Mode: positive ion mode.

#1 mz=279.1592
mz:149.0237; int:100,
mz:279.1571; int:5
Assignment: Ion C16H23O4+, likely [M+H]+ of C16H22O4; structure open. Likely class: Benzene and substituted derivatives. Confidence 0.80. tR 20.7 min.
Assigned peaks: 149.0237 C8H5O3+; 279.1571 C16H23O4+ (precursor)
Chance of each structure for C16H22O4 [M+H]+: 0.30 Dibutyl phthalate, CCCCOC(=O)c1ccccc1C(=O)OCCCC; 0.05 Octyl hydrogen phthalate, CCCCCCCCOC(=O)c1ccccc1C(=O)O; 0.05 Diisobutyl phthalate, CC(C)COC(=O)c1ccccc1C(=O)OCC(C)C; 0.60 something else

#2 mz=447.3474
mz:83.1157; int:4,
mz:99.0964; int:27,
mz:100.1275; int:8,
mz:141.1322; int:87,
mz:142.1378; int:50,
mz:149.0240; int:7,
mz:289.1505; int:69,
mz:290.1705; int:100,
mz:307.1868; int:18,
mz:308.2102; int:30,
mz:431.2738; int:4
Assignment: Best ion formula, uncertain: C28H47O4+. Much of the strong signal is not assigned to this ion. tR 20.8 min.

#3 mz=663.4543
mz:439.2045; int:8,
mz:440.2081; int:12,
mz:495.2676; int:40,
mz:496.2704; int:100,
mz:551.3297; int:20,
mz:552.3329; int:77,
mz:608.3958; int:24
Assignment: [M+H]+ of C42H63O4P; best candidate, uncertain: Tris(2,4-di-tert-butylphenyl)phosphate, CC(C)(C)c1ccc(OP(=O)(Oc2ccc(C(C)(C)C)cc2C(C)(C)C)Oc2ccc(C(C)(C)C)cc2C(C)(C)C)c(C(C)(C)C)c1. tR 20.9 min.

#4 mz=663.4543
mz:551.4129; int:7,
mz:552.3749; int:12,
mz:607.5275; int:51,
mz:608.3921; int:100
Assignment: Best ion formula, uncertain: C42H64O4P+. A better scan would help confirm this. Much of the strong signal is not assigned to this ion. tR 20.9 min.

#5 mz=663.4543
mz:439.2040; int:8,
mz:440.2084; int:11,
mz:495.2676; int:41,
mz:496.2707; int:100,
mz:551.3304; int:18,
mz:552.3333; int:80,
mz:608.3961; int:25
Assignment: [M+H]+ of C42H63O4P; best candidate, uncertain: Tris(2,4-di-tert-butylphenyl)phosphate, CC(C)(C)c1ccc(OP(=O)(Oc2ccc(C(C)(C)C)cc2C(C)(C)C)Oc2ccc(C(C)(C)C)cc2C(C)(C)C)c(C(C)(C)C)c1. tR 21.1 min.

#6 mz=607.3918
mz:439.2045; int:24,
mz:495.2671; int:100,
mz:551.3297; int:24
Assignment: Ion C38H56O4P+, likely [M+H]+ of C38H55O4P; structure open. Likely class: Organic phosphoric acids and derivatives. Confidence 0.88. tR 21.1 min.
Assigned peaks: 439.2045 C26H32O4P+; 495.2671 C30H40O4P+; 551.3297 C34H48O4P+ loss of C4H8
Chance of each structure for C38H55O4P [M+H]+: 0.16 CC(C)(C)c1ccc(OP(=O)(Oc2ccc(C(C)(C)C)cc2C(C)(C)C)Oc2ccc(C(C)(C)C)cc2C(C)(C)C)cc1 (in silico); 0.04 (2-tert-butylphenyl) bis(2,4-ditert-butylphenyl) phosphate, CC(C)(C)c1ccc(OP(=O)(Oc2ccccc2C(C)(C)C)Oc2ccc(C(C)(C)C)cc2C(C)(C)C)c(C(C)(C)C)c1; 0.80 something else

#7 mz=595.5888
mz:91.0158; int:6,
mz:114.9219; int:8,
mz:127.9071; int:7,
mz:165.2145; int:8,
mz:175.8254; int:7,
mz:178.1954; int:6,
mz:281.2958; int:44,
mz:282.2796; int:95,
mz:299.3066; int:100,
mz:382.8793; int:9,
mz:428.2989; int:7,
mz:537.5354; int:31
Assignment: Ranked ion formulas (unconfirmed): C36H75N4O2+, score 0.32. tR 21.3 min.

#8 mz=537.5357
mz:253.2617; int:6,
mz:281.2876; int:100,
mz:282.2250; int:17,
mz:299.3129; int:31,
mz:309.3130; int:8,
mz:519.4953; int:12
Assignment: Ion formula C34H69N2O2+; adduct and structure open. A better scan would help confirm this. Much of the strong signal is not assigned to this ion. tR 21.3 min.

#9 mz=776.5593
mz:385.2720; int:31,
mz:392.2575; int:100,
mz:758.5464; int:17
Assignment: Best ion formula, uncertain: C45H79NO7P+. Confidence 0.89. tR 21.3 min.
Assigned peaks: 385.2720 C18H42O6P+; 392.2575 C19H39NO5P+

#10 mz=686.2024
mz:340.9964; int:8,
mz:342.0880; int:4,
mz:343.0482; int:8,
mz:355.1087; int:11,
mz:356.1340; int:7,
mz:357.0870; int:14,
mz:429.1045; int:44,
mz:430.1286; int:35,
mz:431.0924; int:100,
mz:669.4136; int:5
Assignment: Reads as siloxane background ion. A better scan would help confirm this. Confidence 0.93. tR 21.6 min.

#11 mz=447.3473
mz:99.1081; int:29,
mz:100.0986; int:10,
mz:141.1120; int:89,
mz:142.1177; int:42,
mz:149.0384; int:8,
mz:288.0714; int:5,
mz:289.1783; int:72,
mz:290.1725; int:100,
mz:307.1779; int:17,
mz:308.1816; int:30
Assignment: Best ion formula, uncertain: C28H47O4+. Much of the strong signal is not assigned to this ion. tR 21.6 min.

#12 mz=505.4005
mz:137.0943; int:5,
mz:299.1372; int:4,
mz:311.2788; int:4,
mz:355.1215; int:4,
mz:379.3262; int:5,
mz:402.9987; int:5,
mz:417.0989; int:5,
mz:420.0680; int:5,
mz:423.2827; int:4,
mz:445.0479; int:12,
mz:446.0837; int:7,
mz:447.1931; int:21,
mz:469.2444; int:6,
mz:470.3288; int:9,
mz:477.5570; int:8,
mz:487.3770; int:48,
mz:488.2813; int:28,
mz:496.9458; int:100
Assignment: Best ion formula, uncertain: C30H53N2O4+. A better scan would help confirm this. tR 21.6 min.

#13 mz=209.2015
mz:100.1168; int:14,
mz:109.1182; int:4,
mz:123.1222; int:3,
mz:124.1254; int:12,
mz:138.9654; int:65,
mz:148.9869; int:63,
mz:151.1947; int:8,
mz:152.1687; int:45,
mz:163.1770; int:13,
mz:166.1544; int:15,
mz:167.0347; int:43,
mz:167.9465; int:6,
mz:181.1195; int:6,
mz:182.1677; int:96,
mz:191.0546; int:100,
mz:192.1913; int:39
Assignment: Ion formula C13H25N2+; adduct and structure open. A better scan would help confirm this. Much of the strong signal is not assigned to this ion. tR 21.7 min.

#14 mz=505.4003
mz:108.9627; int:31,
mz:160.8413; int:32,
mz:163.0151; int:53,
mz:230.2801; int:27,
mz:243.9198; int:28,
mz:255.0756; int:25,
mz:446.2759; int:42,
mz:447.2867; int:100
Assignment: Best ion formula, uncertain: C30H53N2O4+. A better scan would help confirm this. tR 21.8 min.

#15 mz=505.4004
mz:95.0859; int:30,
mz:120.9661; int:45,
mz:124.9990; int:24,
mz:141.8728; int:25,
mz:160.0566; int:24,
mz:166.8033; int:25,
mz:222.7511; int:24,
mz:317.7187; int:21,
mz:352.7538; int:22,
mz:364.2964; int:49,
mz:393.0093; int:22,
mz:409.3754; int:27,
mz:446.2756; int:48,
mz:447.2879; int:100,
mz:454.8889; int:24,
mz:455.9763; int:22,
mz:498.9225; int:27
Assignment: Best ion formula, uncertain: C30H53N2O4+. A better scan would help confirm this. tR 22.0 min.

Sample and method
MS platform: LTQ Velos ETD
Sample: method: lipidomics LC-MS/MS positive mode; run type: pooled QC
Study: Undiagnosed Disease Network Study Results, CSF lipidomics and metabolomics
